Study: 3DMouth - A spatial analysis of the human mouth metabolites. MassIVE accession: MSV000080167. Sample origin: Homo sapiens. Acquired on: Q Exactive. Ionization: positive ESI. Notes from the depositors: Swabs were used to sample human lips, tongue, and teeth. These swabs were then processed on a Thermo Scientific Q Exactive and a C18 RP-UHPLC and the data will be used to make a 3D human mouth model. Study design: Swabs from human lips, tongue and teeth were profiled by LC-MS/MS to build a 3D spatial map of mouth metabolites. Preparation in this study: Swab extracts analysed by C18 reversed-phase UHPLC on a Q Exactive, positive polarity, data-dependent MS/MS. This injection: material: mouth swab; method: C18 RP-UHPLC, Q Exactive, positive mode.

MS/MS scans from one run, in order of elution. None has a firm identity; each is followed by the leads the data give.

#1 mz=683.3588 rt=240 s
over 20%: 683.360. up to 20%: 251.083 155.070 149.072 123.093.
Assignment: Likely formula C30H60O14 ([M+K]+, ion C30H60KO14+). Another ion of the same compound would help confirm this. Confidence 0.87.
Peaks:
- 149.072: C8H14K+
- 683.360: C30H60KO14+ precursor

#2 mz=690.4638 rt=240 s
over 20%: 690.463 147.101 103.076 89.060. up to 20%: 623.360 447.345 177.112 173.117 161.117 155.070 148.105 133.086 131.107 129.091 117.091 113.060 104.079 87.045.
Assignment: Tentative composition C32H68NO14+. Confidence 0.52.
Peaks:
- 87.045: C4H7O2+
- 89.060: C4H9O2+
- 103.076: C5H11O2+
- 117.091: C6H13O2+
- 147.101: C7H15O3+
- 177.112: C8H17O4+
- 690.463: C32H68NO14+ precursor

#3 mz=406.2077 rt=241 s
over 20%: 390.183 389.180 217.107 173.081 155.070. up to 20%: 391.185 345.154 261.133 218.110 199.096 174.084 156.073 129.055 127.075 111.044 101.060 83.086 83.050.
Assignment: Tentatively 1,4,7,14,17-pentaoxacyclotricosane-8,13,18,23-tetrone, O=C1CCCCC(=O)OCCOC(=O)CCCCC(=O)OCCOCCO1 or a related isomer (C18H28O9, [M+NH4]+). Confidence 0.53.
Peaks:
- 83.050: C5H7O+
- 111.044: C6H7O2+
- 217.107: C10H17O5+
- 261.133: C12H21O6+
- 345.154: C16H25O8+ loss of C2H7NO
- 389.180: C18H29O9+ loss of NH3
Structure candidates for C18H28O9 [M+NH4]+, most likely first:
- 1,4,7,14,17-pentaoxacyclotricosane-8,13,18,23-tetrone, O=C1CCCCC(=O)OCCOC(=O)CCCCC(=O)OCCOCCO1: 38%
- not listed: 62%
